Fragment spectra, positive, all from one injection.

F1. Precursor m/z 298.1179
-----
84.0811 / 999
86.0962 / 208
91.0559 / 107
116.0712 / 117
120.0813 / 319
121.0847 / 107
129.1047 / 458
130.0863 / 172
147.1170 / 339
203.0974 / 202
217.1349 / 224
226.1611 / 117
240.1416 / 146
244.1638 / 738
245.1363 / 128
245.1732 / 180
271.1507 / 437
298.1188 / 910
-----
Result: Composition C14H17N3NaO3+; not identified further. Another ion of the same compound would help confirm this. Elutes at 78 s.

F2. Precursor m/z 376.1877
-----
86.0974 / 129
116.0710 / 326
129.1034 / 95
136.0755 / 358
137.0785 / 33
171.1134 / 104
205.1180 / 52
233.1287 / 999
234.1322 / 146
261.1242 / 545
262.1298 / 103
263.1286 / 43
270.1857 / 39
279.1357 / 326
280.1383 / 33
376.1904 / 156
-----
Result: [M+H]+ of C19H25N3O5; probably Pro-Tyr-Pro, O=C(NC(Cc1ccc(O)cc1)C(=O)N1CCCC1C(=O)O)C1CCCN1 or a near isomer. Elutes at 76 s.
Annotated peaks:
261.1242: C14H17N2O3+
233.1287: C13H17N2O2+
205.1180: C8H17N2O4+
171.1134: C8H15N2O2+
136.0755: C8H10NO+
129.1034: C6H13N2O+
116.0710: C5H10NO2+
86.0974: C5H12N+
Candidates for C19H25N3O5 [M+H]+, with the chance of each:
Pro-Tyr-Pro, O=C(NC(Cc1ccc(O)cc1)C(=O)N1CCCC1C(=O)O)C1CCCN1 (0.73)
something else (0.27)

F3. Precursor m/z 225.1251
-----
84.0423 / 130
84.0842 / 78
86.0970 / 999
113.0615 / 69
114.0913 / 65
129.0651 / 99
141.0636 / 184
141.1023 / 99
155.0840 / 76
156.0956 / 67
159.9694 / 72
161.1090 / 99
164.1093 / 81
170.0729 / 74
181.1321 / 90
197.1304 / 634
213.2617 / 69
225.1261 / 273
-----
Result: Composition C11H17N2O3+; not identified further. This scan alone may not settle the call. Elutes at 72 s.
Annotated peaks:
181.1321: C10H17N2O+
141.1023: C7H13N2O+
129.0651: C5H9N2O2+
114.0913: C6H12NO+
86.0970: C5H12N+

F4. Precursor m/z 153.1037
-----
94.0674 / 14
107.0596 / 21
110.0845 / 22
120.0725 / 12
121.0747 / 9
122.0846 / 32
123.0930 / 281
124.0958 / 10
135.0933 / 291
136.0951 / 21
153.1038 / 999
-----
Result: Neutral losses: H2O to 135.0933, CH2O to 123.0930. Small ions: 123.0930 C7H11N2+. Elutes at 71 s.

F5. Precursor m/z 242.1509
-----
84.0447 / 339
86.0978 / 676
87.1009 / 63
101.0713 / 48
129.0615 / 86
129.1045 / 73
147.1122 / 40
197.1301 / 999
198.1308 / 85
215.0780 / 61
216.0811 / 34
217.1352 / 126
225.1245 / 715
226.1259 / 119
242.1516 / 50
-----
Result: Composition C11H20N3O3+; not identified further. Likely class: Carboxylic acids and derivatives. This scan alone may not settle the call. Elutes at 67 s.
Annotated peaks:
242.1516: C11H20N3O3+ precursor
225.1245: C11H17N2O3+
101.0713: C4H9N2O+
86.0978: C5H12N+
84.0447: C4H6NO+

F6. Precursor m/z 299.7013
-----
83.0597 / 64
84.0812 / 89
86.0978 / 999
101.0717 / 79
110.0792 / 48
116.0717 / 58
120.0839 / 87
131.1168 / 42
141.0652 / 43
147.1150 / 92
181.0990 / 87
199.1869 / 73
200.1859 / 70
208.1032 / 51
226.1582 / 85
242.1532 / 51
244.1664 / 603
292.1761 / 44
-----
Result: Small ions: 86.0978 C5H12N+, 84.0812 C5H10N+. Possible markers: 86.0978 (leucine or isoleucine immonium). Elutes at 72 s.

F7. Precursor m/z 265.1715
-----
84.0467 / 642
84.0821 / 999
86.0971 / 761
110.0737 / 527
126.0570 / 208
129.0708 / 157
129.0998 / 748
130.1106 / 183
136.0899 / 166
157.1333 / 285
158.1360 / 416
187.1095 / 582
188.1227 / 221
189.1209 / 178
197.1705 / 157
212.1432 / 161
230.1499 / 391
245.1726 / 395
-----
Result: Small ions: 86.0971 C5H12N+, 84.0821 C5H10N+. Possible markers: 86.0971 (leucine or isoleucine immonium), 84.0821 (lysine or pipecolate immonium). Elutes at 67 s.

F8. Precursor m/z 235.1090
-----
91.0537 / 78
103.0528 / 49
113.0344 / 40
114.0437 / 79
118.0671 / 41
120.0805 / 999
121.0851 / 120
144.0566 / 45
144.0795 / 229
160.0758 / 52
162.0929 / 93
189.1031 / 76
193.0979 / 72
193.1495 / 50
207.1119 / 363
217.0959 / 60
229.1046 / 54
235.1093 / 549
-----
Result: [M+H]+ of C12H14N2O3; a weak lead is CYCLO(-PHE-SER), O=C1NC(Cc2ccccc2)C(=O)NC1CO or something close to it. Likely class: Carboxylic acids and derivatives. Elutes at 67 s.
Annotated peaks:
235.1093: C12H15N2O3+ precursor
217.0959: C12H13N2O2+
207.1119: C11H15N2O2+
193.0979: C10H13N2O2+
189.1031: C11H13N2O+
160.0758: C10H10NO+
144.0795: C10H10N+
120.0805: C8H10N+
113.0344: C4H5N2O2+
103.0528: C8H7+
91.0537: C7H7+
Candidates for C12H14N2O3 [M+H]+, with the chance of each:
CYCLO(-PHE-SER), O=C1NC(Cc2ccccc2)C(=O)NC1CO (0.63)
something else (0.37)

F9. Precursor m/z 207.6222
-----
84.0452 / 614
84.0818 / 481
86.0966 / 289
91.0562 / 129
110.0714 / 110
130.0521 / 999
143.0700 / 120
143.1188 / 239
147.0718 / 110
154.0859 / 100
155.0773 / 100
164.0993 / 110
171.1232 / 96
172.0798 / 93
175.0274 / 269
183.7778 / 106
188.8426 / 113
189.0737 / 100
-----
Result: No annotation. Elutes at 76 s.

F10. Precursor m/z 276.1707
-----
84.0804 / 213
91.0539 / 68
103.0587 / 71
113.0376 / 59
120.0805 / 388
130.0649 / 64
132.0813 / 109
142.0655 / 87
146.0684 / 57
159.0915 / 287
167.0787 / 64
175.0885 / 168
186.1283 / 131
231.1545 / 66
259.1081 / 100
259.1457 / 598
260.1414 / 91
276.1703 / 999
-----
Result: Ion C15H22N3O2+, likely [M+H]+ of C15H21N3O2; structure open. Elutes at 63 s.
Annotated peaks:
276.1703: C15H22N3O2+ precursor
260.1414: C14H18N3O2+
259.1457: C15H19N2O2+
186.1283: C13H16N+
159.0915: C10H11N2+
142.0655: C10H8N+
132.0813: C9H10N+
130.0649: C9H8N+
120.0805: C8H10N+
113.0376: C9H5+
91.0539: C7H7+
84.0804: C5H10N+

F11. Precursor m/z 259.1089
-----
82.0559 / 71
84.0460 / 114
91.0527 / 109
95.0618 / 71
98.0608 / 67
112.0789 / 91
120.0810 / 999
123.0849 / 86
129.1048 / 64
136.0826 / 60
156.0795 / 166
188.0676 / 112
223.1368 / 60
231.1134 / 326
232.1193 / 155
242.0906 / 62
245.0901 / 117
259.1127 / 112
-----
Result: Ion C14H15N2O3+, likely [M+H]+ of C14H14N2O3; structure open. This scan alone may not settle the call. Elutes at 77 s.
Annotated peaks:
245.0901: C13H13N2O3+
231.1134: C13H15N2O2+
156.0795: C11H10N+
120.0810: C8H10N+
98.0608: C5H8NO+
95.0618: C5H7N2+
91.0527: C7H7+

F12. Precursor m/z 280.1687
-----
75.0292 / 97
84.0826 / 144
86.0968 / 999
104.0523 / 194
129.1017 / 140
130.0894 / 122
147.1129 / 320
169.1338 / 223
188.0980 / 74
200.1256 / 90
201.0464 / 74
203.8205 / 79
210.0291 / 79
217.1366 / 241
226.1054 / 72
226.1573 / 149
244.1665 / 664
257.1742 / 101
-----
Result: Candidate ion formulas, none certain: C11H26N3O3S+ 0.14. Small ions: 86.0968 C5H12N+. Possible markers: 86.0968 (leucine or isoleucine immonium). Elutes at 81 s.

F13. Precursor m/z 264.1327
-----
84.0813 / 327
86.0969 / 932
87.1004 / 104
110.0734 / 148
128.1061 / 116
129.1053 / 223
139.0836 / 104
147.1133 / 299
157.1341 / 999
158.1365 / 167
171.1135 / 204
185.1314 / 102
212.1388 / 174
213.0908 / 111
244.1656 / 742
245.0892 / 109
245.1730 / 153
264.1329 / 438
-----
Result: Ion C11H19N3NaO3+, likely [M+Na]+ of C11H19N3O3; structure open. Likely class: Carboxylic acids and derivatives. Another ion of the same compound would help confirm this. Elutes at 69 s.
Annotated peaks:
264.1329: C11H19N3NaO3+ precursor
212.1388: C10H18N3O2+
171.1135: C8H15N2O2+
157.1341: C8H17N2O+
139.0836: C5H12N2NaO+
128.1061: C7H14NO+
86.0969: C5H12N+
84.0813: C5H10N+

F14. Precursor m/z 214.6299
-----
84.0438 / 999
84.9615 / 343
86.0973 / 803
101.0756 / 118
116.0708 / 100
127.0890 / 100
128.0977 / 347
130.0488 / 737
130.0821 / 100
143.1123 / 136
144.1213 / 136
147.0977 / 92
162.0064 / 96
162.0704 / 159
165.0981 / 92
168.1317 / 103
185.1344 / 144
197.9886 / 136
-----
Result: No annotation. Elutes at 64 s.

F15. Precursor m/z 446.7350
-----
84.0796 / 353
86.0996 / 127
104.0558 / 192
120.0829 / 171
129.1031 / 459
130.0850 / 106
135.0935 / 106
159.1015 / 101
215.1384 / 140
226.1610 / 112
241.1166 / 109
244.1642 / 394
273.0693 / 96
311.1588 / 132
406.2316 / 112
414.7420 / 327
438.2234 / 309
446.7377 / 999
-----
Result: Small ions: 129.1031 C6H13N2O+, 84.0796 C5H10N+. Possible markers: 84.0796 (lysine or pipecolate immonium). Elutes at 79 s.

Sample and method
Species named by the depositors: Escherichia coli
Instrument: maXis 4G
Sample: medium: tryptic soy broth; extract: solid-phase extraction, methanol eluate; material: culture supernatant
Data set: AMG Bloom Attack
Tags: bacteria, cultures, bloom
